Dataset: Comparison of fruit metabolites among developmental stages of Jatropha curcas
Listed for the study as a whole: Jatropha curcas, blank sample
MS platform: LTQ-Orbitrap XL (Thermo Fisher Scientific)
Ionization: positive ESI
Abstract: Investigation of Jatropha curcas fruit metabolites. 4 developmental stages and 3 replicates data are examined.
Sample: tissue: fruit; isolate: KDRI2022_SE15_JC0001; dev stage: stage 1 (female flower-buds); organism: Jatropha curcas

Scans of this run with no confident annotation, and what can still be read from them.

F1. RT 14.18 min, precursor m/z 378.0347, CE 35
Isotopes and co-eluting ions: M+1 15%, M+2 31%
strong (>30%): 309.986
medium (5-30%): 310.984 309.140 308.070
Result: Likely inorganic or metal-containing ion. Confidence 0.80.

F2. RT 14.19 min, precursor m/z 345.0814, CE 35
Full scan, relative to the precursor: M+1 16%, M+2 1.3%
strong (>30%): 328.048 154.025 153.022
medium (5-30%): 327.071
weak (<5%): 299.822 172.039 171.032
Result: Composition C14H17O10+; not identified further. Much of the strong signal is not assigned to this ion.

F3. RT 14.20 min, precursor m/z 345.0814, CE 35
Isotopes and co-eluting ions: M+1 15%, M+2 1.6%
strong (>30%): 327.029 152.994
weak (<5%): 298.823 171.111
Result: Composition C14H17O10+; not identified further. A better scan would help confirm this. Much of the strong signal is not assigned to this ion.

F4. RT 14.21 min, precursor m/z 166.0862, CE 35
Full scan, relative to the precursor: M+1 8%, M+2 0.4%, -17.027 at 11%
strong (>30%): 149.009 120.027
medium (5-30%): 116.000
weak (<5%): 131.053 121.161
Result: Tentative composition C9H12NO2+. Much of the strong signal is not assigned to this ion.

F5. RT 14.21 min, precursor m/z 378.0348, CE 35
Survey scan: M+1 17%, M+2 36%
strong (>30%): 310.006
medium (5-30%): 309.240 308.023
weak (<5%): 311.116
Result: Likely inorganic or metal-containing ion. A better scan would help confirm this. Confidence 0.78.

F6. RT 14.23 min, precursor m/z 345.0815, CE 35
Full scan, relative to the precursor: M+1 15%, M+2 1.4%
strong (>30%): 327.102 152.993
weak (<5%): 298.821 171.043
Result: Tentative composition C14H17O10+. A better scan would help confirm this. Much of the strong signal is not assigned to this ion.

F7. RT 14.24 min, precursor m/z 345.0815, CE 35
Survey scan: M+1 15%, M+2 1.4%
strong (>30%): 327.068 [C14H15O9+ (loss of H2O)] 153.018 [C7H5O4+]
medium (5-30%): 154.020
weak (<5%): 328.074 298.843 170.990
Result: [M+H]+ of C14H16O10; best candidate, uncertain: Theogallin, O=C(OC1CC(O)(C(=O)O)CC(O)C1O)c1cc(O)c(O)c(O)c1. Confidence 0.64.
Possible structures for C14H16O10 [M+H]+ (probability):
- Theogallin, O=C(OC1CC(O)(C(=O)O)CC(O)C1O)c1cc(O)c(O)c(O)c1: 64%
- 4-O-Galloylquinic acid, O=C(OC1C(O)CC(O)(C(=O)O)CC1O)c1cc(O)c(O)c(O)c1: 3%
- not listed: 33%

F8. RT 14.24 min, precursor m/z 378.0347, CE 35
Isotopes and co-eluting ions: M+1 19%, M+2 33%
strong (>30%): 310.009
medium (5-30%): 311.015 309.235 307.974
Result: Likely inorganic or metal-containing ion. A better scan would help confirm this. Confidence 0.78.

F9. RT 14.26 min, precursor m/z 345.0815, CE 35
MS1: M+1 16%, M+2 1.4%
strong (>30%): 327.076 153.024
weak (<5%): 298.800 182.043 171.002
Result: Tentative composition C14H17O10+. A better scan would help confirm this. Much of the strong signal is not assigned to this ion.

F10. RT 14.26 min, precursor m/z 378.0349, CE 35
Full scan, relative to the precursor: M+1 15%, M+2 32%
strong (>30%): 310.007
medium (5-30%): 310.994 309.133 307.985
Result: Likely inorganic or metal-containing ion. A better scan would help confirm this. Confidence 0.78.

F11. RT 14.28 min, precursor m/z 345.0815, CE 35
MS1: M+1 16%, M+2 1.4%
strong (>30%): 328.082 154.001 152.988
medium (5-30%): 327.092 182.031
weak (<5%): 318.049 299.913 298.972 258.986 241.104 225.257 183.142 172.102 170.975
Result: Tentative composition C14H17O10+. A better scan would help confirm this. Much of the strong signal is not assigned to this ion.

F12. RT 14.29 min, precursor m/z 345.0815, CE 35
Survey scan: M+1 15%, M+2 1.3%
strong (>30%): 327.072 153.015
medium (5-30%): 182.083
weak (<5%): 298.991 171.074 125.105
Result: Tentative composition C14H17O10+. Much of the strong signal is not assigned to this ion.

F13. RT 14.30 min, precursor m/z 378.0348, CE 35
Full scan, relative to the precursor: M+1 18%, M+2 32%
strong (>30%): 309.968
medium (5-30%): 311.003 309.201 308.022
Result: Likely inorganic or metal-containing ion. A better scan would help confirm this. Confidence 0.78.

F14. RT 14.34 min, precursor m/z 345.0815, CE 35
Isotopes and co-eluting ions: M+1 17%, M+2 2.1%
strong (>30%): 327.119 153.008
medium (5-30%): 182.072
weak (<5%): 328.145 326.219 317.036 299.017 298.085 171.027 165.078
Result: Tentative composition C14H17O10+. A better scan would help confirm this. Much of the strong signal is not assigned to this ion.

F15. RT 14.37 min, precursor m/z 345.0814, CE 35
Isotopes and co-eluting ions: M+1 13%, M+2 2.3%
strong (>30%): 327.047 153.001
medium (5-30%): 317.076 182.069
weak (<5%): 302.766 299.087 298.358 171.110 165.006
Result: Tentative composition C14H17O10+. A better scan would help confirm this. Much of the strong signal is not assigned to this ion.

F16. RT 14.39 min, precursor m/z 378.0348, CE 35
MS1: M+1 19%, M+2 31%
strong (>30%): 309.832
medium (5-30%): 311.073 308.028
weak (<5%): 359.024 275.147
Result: Likely inorganic or metal-containing ion. Confidence 0.80.

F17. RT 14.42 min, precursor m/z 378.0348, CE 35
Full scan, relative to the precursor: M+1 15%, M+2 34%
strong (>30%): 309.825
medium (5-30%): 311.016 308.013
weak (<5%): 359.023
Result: Likely inorganic or metal-containing ion. A better scan would help confirm this. Confidence 0.78.

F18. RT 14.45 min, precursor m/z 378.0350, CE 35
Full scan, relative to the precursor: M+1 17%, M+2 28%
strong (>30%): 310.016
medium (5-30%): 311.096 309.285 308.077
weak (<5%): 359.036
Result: Likely inorganic or metal-containing ion. A better scan would help confirm this. Confidence 0.78.

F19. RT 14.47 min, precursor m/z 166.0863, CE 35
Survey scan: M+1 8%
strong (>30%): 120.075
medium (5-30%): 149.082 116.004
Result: Tentative composition C9H12NO2+. A better scan would help confirm this. Much of the strong signal is not assigned to this ion.

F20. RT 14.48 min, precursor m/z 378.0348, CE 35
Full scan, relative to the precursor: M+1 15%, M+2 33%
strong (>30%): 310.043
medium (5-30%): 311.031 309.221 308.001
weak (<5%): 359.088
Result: Likely inorganic or metal-containing ion. A better scan would help confirm this. Confidence 0.78.

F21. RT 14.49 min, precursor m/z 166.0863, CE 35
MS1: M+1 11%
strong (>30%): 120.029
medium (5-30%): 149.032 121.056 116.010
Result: Tentative composition C9H12NO2+. A better scan would help confirm this. Much of the strong signal is not assigned to this ion.

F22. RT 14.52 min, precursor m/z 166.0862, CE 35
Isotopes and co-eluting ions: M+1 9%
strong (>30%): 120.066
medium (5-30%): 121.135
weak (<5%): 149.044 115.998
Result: Tentative composition C9H12NO2+. A better scan would help confirm this. Much of the strong signal is not assigned to this ion.

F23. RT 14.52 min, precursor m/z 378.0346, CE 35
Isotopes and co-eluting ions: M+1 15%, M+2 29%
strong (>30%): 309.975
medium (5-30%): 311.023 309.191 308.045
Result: Likely inorganic or metal-containing ion. A better scan would help confirm this. Confidence 0.78.

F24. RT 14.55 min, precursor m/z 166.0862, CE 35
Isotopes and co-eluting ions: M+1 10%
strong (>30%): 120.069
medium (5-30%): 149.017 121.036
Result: Tentative composition C9H12NO2+. A better scan would help confirm this. Much of the strong signal is not assigned to this ion.

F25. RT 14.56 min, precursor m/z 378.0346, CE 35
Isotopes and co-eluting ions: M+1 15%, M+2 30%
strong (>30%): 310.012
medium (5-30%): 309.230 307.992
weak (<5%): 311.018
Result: Likely inorganic or metal-containing ion. A better scan would help confirm this. Confidence 0.78.
